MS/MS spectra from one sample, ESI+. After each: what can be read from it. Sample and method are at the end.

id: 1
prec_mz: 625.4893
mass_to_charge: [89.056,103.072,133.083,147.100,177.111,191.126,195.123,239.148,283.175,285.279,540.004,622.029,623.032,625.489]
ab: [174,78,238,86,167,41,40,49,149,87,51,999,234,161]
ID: Ion formula probably C33H69O10+. Some main peaks are unassigned, so the spectrum may be mixed. Elutes at 5.2 min.

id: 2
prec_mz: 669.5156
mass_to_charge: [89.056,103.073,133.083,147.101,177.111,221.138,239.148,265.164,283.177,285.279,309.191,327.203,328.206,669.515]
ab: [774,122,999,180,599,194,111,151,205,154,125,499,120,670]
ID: Ion formula probably C35H73O11+. Elutes at 5.2 min.

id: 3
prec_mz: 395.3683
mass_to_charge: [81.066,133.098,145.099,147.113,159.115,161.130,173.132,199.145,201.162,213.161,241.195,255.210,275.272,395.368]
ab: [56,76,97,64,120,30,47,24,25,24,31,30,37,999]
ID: Ion formula probably C29H47+. Class: Steroids and steroid derivatives. (p = 0.88). Elutes at 5.2 min.
Structure candidates, most likely first: Ikshusterol, CCC(CCC(C)C1CCC2C3C(O)C=C4CC(O)CCC4(C)C3CCC12C)C(C)C as [M+H-2H2O]+ 0.19; Stigmast-4-ene-3,6-diol, CCC(CCC(C)C1CCC2C3CC(O)C4=CC(O)CCC4(C)C3CCC12C)C(C)C as [M+H-2H2O]+ 0.04; CCC(CCC(C)C1CCC2C3C=CC4=CC=CCC4(C)C3CCC12C)C(C)C as [M+H]+ 0.04; not listed 0.73

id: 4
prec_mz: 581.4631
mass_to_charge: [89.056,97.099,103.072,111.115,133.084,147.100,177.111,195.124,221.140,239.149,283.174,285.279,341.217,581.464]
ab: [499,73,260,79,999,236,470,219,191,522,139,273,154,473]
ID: Ion formula probably C31H65O9+. Elutes at 5.2 min.

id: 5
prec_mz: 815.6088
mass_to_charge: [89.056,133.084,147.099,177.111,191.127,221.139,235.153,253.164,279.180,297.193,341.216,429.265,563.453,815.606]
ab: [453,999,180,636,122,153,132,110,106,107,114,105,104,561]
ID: Ion formula probably C42H87O14+. Elutes at 5.3 min.

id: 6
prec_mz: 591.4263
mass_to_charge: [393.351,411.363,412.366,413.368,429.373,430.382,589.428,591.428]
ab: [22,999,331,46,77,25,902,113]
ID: Likely formula C35H58O7 ([M+H]+, ion C35H59O7+). Elutes at 5.3 min.

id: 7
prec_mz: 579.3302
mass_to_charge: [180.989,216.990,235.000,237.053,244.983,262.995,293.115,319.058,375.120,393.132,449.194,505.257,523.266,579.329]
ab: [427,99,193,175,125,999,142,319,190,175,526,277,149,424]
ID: Ion formula probably C28H52O10P+. (p = 0.67). Elutes at 5.3 min.

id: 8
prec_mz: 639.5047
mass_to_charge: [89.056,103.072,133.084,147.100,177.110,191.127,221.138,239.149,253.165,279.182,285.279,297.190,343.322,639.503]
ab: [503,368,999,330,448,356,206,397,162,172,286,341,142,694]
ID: Ion formula probably C34H71O10+. (p = 0.63). Elutes at 5.3 min.

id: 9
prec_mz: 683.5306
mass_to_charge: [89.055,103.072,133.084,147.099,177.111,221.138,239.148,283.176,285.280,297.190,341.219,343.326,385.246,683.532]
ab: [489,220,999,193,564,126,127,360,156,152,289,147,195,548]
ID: Ion formula probably C36H75O11+. (p = 0.63). Elutes at 5.3 min.

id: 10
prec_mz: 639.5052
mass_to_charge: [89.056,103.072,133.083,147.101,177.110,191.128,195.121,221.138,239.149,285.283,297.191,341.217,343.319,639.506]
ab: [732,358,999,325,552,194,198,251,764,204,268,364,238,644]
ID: Ion formula probably C34H71O10+. (p = 0.63). Elutes at 5.4 min.

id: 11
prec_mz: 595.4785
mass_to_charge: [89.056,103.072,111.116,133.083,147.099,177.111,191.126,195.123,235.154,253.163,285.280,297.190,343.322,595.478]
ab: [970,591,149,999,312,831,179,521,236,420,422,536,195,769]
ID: Ion formula probably C32H67O9+. (p = 0.59). Elutes at 5.4 min.

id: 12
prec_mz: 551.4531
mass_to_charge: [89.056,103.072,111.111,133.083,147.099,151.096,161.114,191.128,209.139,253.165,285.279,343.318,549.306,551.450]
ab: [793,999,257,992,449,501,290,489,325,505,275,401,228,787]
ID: Likely formula C30H62O8 ([M+H]+, ion C30H63O8+). Elutes at 5.4 min.

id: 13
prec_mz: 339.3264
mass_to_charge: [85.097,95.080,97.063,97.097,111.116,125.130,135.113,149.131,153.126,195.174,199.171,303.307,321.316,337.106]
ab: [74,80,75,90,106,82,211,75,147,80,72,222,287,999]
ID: Ion formula probably C22H43O2+. Elutes at 5.4 min.

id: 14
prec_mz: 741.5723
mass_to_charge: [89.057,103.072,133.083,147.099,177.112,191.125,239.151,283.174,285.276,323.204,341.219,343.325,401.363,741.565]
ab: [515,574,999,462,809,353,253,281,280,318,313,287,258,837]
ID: Ion formula probably C39H81O12+. (p = 0.51). Elutes at 5.4 min.

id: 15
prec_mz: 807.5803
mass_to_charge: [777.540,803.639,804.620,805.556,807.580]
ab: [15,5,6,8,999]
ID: Ion formula probably C46H81NO8P+. What was isolated is the M+1 isotope of that ion. Elutes at 5.5 min.

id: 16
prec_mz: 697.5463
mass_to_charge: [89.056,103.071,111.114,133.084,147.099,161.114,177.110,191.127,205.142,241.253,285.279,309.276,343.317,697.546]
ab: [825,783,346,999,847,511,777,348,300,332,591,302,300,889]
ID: Ion formula probably C37H77O11+. (p = 0.58). Elutes at 5.5 min.
Structure candidates for C37H76O11 [M+H]+, most likely first: CCCCCCCCCCCCOCC(C)OCC(C)OCC(C)OCC(C)OCC(C)OCCOCCOCCOCCOCCO 0.05; CCCCCCCCCCCCCOCC(C)OCC(C)OCC(C)OCC(C)OCCOCCOCCOCCOCCOCCO 0.04; CCCCCCCCCCCCCCOCC(C)OCC(C)OCC(C)OCCOCCOCCOCCOCCOCCOCCO 0.03; CCCCCCCCCCCCCCCCOCCOCCOCCOCCOCCOCCOCCOCCOCCOCCOC 0.03; CCCCCCCCCCCCCCCCCOCCOCCOCCOCCOCCOCCOCCOCCOCCOCCO 0.03; not listed 0.82

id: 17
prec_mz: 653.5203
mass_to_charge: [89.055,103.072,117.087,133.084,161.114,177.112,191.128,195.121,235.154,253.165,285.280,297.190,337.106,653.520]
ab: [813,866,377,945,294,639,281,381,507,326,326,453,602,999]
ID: Likely formula C35H72O10 ([M+H]+, ion C35H73O10+). Class: Organooxygen compounds. (p = 0.75). Elutes at 5.5 min.
Structure candidates for C35H72O10 [M+H]+, most likely first: CCCCCCCCCCCCOCC(C)OCC(C)OCC(C)OCC(C)OCC(C)OCCOCCOCCOCCO 0.14; not listed 0.86

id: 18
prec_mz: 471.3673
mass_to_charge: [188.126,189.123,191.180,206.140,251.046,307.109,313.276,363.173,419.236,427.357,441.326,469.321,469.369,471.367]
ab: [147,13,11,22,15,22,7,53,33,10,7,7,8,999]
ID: Ion formula C25H52NaO6+; adduct and structure open. This ion alone may not settle the call. Elutes at 5.5 min.

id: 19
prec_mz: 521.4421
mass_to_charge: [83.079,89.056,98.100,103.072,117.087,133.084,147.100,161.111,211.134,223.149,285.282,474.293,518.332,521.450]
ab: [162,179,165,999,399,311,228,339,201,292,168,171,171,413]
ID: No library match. No formula scored well. Elutes at 5.6 min.

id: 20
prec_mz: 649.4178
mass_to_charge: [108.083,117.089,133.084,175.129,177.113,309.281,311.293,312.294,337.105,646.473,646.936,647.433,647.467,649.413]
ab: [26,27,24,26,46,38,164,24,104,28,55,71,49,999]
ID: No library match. No formula scored well. Elutes at 5.6 min.

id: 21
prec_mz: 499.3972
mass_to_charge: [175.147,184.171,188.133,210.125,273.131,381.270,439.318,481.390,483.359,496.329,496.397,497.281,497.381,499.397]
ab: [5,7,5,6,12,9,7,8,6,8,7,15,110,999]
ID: Ion formula probably C29H55O6+. Elutes at 5.6 min.

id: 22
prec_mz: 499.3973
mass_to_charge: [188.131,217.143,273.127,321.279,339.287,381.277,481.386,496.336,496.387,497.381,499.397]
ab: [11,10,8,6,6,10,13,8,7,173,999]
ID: Ion formula probably C29H55O6+. Elutes at 5.6 min.

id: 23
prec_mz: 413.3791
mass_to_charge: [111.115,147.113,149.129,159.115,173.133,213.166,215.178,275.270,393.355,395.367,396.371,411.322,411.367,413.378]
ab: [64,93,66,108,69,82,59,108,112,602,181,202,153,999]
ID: Ion formula probably C29H49O+. (p = 0.62). Elutes at 5.7 min.

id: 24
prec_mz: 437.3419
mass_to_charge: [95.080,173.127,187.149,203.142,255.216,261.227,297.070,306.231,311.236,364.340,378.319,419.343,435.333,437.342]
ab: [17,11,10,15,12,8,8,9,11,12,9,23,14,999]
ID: Ion formula probably C30H45O2+. This scan alone may not settle the call. Elutes at 5.7 min.

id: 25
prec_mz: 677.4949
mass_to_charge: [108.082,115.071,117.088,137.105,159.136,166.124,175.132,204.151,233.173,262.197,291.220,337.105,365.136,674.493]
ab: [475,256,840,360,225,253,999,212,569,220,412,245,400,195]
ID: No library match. No formula scored well. Small ions: 108.082 C7H10N+. Elutes at 5.8 min.

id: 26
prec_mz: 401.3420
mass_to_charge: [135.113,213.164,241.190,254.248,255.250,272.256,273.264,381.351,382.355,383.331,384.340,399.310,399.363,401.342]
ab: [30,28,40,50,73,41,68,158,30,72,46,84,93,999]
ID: Ion formula probably C27H45O2+. Elutes at 5.8 min.

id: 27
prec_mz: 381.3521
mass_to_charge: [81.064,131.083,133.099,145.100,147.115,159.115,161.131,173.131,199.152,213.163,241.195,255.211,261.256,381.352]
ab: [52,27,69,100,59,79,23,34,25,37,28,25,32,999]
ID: Ion formula probably C28H45+. (p = 0.63). Elutes at 5.8 min.

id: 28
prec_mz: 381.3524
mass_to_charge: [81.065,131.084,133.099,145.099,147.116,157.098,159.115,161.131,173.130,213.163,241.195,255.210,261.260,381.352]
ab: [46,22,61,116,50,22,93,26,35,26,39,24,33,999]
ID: Likely formula C28H48O2 ([M+H-2H2O]+, ion C28H45+). Class: Steroids and steroid derivatives. (p = 0.78). Elutes at 5.8 min.
Structure candidates for C28H48O2 [M+H-2H2O]+, most likely first: CC(C)C(C)CCC(C)C1CCC2C3C(O)C=C4CC(O)CCC4(C)C3CCC12C 0.10; not listed 0.90

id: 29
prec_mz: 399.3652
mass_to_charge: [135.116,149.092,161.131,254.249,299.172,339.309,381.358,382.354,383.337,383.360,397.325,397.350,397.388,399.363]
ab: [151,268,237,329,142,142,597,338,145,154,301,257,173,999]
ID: Ion formula C28H47O+; adduct and structure open. This scan alone may not settle the call. Elutes at 5.8 min.

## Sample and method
Organism: Homo sapiens
Instrument: maXis
Study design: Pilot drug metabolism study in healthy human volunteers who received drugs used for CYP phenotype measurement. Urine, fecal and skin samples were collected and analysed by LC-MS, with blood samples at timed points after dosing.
Clinical group: healthy
Material: skin
Data set: DrugMetabolism
